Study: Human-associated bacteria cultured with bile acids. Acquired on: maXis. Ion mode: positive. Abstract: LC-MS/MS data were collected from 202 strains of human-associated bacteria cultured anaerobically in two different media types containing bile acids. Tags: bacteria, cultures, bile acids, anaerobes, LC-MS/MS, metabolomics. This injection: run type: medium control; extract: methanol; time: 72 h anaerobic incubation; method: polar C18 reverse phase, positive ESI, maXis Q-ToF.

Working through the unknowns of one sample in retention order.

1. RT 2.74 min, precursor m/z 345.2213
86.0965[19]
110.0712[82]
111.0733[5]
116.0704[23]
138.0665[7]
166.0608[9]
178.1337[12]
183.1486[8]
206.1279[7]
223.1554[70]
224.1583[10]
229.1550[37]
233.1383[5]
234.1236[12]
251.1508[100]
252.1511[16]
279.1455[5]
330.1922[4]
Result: Reads as magnesium adduct ion (MgC13H34N2O5Na+).

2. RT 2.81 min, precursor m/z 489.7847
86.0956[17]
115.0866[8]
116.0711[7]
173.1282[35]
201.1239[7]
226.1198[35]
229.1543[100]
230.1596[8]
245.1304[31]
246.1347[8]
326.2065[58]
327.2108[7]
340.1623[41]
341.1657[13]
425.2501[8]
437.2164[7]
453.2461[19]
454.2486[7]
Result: By mass alone: 116.0711 C5H10NO2+, 115.0866 C5H11N2O+, 86.0956 C5H12N+. Commonly read as 86.0956 (leucine or isoleucine immonium), though other structures fit.

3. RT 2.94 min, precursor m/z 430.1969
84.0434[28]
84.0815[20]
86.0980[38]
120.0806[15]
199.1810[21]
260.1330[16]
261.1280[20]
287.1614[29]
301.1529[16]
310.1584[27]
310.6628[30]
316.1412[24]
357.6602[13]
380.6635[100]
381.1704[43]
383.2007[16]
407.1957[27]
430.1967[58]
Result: Losses from the precursor: C5H7NO3 to 301.1529. By mass alone: 120.0806 C8H10N+, 84.0815 C5H10N+. Commonly read as 120.0806 (phenylalanine immonium), 84.0815 (lysine or pipecolate immonium), though other structures fit.

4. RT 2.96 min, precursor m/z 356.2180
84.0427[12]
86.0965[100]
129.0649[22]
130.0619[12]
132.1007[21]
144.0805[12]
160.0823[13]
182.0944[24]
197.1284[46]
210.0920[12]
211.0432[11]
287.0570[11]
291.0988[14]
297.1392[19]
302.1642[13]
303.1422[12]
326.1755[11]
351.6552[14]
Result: Ion formula probably C17H30N3O5+.
Fragment ions: 86.0965: C5H12N+; 129.0649: C5H9N2O2+; 130.0619: C4H8N3O2+; 144.0805: C10H10N+; 182.0944: C10H14O3+•; 197.1284: C10H17N2O2+; 210.0920: C14H12NO+; 302.1642: C17H22N2O3+•

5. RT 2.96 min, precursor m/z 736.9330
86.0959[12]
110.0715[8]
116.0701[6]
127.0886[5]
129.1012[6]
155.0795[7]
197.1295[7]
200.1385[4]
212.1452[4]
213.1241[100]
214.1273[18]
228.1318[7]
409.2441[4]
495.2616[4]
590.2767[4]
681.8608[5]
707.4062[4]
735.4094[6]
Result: By mass alone: 116.0701 C5H10NO2+, 86.0959 C5H12N+.

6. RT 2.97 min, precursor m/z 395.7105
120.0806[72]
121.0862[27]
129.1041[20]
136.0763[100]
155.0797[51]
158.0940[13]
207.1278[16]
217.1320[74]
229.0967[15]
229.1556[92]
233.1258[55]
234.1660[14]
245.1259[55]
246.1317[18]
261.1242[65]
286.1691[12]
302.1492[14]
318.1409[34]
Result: By mass alone: 136.0763 C8H10NO+, 120.0806 C8H10N+. Commonly read as 136.0763 (tyrosine immonium), 120.0806 (phenylalanine immonium), though other structures fit.

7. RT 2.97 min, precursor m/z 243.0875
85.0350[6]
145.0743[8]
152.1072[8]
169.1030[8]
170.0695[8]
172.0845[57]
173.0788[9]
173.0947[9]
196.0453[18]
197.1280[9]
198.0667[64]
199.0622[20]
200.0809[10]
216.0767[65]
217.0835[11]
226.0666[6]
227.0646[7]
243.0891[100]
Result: [M+H]+ of C12H10N4O2; best candidate, uncertain: lumichrome, Cc1cc2nc3[nH]c(=O)[nH]c(=O)c3nc2cc1C.
Fragment ions: 173.0947: C10H11N3+•; 198.0667: C11H8N3O+ loss of CH3NO; 199.0622: C10H7N4O+ loss of C2H4O; 200.0809: C11H10N3O+ loss of HNCO; 216.0767: C11H10N3O2+ loss of HCN; 217.0835: C11H11N3O2+•; 243.0891: C12H11N4O2+ (precursor)
Possible structures for C12H10N4O2 [M+H]+ (probability): lumichrome, Cc1cc2nc3[nH]c(=O)[nH]c(=O)c3nc2cc1C: 0.58; something else: 0.42

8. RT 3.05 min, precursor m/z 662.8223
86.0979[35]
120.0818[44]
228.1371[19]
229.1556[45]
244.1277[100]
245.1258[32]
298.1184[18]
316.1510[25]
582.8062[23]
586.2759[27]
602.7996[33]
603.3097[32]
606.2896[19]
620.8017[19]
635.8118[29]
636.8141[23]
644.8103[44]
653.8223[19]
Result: Losses from the precursor: H2O to 644.8103, HCN to 635.8118, C2H4O2 to 602.7996.

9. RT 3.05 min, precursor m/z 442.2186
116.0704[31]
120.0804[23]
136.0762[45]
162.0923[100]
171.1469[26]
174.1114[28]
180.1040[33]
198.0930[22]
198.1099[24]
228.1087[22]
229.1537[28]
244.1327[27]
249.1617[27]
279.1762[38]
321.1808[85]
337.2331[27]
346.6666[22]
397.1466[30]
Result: By mass alone: 136.0762 C8H10NO+, 120.0804 C8H10N+, 116.0704 C5H10NO2+. Commonly read as 136.0762 (tyrosine immonium), 120.0804 (phenylalanine immonium), though other structures fit.

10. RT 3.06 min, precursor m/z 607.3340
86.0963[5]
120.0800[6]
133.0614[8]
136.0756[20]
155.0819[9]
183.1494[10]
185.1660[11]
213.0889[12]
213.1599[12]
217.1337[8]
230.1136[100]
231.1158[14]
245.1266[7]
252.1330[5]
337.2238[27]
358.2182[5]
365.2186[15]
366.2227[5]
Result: By mass alone: 120.0800 C8H10N+, 86.0963 C5H12N+.

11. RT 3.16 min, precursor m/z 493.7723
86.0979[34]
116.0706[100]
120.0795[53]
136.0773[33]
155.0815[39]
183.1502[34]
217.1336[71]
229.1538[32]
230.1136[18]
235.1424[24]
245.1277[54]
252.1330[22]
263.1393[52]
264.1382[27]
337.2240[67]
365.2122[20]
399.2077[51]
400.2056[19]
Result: By mass alone: 116.0706 C5H10NO2+.

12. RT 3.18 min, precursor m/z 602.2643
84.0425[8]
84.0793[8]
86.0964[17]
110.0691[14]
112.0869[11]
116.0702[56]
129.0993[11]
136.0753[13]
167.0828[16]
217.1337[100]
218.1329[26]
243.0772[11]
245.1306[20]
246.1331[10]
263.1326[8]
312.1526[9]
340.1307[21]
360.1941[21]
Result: Ion C29H40N5O7S+, likely [M+H]+ of C29H39N5O7S; structure open. A better scan would help confirm this.
Fragment ions: 86.0964: C5H12N+; 112.0869: C5H10N3+; 116.0702: C5H10NO2+; 136.0753: C8H10NO+; 217.1337: C13H17N2O+; 218.1329: C9H20N3OS+; 243.0772: C13H11N2O3+
Possible structures for C29H39N5O7S [M+H]+ (probability): CSCCC(NC(=O)C1CCC(=O)N1)C(=O)N1CCCC1C(=O)NC(Cc1ccccc1)C(=O)N1CCCC1C(=O)O (in silico): 0.20; something else: 0.80

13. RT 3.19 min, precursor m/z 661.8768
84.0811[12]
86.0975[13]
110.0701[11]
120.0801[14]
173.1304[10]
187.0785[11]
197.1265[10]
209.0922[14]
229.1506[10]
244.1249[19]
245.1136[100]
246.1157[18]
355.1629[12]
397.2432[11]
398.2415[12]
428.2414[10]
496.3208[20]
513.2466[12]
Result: By mass alone: 120.0801 C8H10N+, 84.0811 C5H10N+.

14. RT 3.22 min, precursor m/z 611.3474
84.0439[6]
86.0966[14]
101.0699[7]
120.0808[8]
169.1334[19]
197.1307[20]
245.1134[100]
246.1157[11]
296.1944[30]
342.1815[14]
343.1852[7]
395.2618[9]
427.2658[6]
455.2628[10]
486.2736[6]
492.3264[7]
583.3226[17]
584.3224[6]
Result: By mass alone: 120.0808 C8H10N+, 86.0966 C5H12N+, 84.0439 C4H6NO+.

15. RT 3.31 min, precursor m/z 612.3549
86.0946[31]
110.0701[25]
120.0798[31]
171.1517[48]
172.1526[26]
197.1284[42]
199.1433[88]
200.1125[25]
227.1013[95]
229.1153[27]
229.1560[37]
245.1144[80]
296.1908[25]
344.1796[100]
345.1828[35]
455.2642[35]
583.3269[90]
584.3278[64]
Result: By mass alone: 120.0798 C8H10N+. Commonly read as 120.0798 (phenylalanine immonium), though other structures fit.

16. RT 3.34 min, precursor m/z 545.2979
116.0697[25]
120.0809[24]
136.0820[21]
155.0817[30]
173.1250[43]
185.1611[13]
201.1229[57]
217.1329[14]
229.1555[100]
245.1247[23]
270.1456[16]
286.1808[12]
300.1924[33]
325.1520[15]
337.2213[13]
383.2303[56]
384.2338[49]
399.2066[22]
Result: By mass alone: 120.0809 C8H10N+, 116.0697 C5H10NO2+. Commonly read as 120.0809 (phenylalanine immonium), though other structures fit.

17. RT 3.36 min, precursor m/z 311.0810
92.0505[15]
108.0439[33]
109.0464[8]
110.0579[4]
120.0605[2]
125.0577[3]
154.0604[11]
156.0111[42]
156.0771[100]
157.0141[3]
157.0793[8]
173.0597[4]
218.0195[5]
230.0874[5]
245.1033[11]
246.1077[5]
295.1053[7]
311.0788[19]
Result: Likely Sulfadimethoxine, COc1cc(NS(=O)(=O)c2ccc(N)cc2)nc(OC)n1 (C12H14N4O4S, [M+H]+).
Fragment ions: 108.0439: C6H6NO+; 154.0604: C6H8N3O2+; 156.0111: C6H6NO2S+; 156.0771: C6H10N3O2+; 245.1033: C12H13N4O2+ loss of H2O2S; 311.0788: C12H15N4O4S+ (precursor)
Possible structures for C12H14N4O4S [M+H]+ (probability): Sulfadimethoxine, COc1cc(NS(=O)(=O)c2ccc(N)cc2)nc(OC)n1: 0.77; sulphamoprine, COc1cc(OC)nc(NS(=O)(=O)c2ccc(N)cc2)n1: 0.09; Sulfadoxine, COc1ncnc(NS(=O)(=O)c2ccc(N)cc2)c1OC: 0.05; something else: 0.09

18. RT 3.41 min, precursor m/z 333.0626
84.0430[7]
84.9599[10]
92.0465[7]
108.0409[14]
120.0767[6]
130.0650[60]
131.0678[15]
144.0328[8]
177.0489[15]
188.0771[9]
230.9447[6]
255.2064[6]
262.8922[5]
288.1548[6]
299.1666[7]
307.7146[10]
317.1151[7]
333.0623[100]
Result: [M+Na]+ of C12H14N4O4S; best candidate, uncertain: Sulfadimethoxine, COc1cc(NS(=O)(=O)c2ccc(N)cc2)nc(OC)n1. Likely class: Benzene and substituted derivatives. Another ion of the same compound would help confirm this.
Fragment ions: 92.0465: C4H7NNa+; 120.0767: C3H10N3O2+; 130.0650: C9H8N+; 177.0489: C9H9N2S+; 333.0623: C12H14N4NaO4S+ (precursor)

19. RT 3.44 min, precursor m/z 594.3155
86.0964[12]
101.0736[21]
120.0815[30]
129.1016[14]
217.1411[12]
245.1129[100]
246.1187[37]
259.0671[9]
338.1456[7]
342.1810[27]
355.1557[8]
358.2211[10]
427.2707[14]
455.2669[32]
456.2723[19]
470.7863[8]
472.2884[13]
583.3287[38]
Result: By mass alone: 120.0815 C8H10N+, 86.0964 C5H12N+. Commonly read as 120.0815 (phenylalanine immonium), though other structures fit.

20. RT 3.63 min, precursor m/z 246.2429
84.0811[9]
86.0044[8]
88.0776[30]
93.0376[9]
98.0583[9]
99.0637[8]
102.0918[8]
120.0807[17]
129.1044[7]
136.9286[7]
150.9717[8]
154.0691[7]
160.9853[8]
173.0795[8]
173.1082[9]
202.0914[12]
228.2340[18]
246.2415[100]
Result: Ion formula probably C14H32NO2+.

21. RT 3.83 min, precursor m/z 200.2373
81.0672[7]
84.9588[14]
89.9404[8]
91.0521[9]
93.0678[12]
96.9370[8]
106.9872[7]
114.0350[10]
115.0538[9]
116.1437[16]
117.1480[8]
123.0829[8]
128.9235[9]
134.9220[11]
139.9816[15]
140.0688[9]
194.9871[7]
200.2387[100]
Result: Ion formula probably C13H30N+.

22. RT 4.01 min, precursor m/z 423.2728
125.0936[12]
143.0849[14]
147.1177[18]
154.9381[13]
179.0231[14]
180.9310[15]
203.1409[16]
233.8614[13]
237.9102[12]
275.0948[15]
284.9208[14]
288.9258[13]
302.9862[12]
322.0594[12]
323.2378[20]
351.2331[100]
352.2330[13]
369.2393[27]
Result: Losses from the precursor: 3 H2O to 369.2393. By mass alone: 147.1177 C11H15+, 143.0849 C11H11+.

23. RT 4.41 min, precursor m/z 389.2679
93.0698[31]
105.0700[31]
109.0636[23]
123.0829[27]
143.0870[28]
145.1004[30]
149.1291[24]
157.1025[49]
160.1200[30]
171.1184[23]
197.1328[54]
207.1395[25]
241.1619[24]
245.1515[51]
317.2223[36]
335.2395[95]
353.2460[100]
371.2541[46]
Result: The ion is C24H37O4+.

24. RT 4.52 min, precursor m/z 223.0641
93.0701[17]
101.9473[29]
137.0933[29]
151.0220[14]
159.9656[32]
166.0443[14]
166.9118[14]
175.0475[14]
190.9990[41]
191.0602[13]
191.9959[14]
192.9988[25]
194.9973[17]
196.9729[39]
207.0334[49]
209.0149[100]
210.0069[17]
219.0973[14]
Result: Ion formula probably C9H19S3+. A better scan would help confirm this. Much of the strong signal is not assigned to this ion.

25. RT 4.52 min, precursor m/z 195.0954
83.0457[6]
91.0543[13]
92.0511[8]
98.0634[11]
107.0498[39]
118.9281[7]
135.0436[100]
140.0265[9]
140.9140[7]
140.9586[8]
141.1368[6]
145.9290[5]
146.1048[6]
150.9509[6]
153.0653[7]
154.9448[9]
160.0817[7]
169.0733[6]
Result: By mass alone: 91.0543 C7H7+.
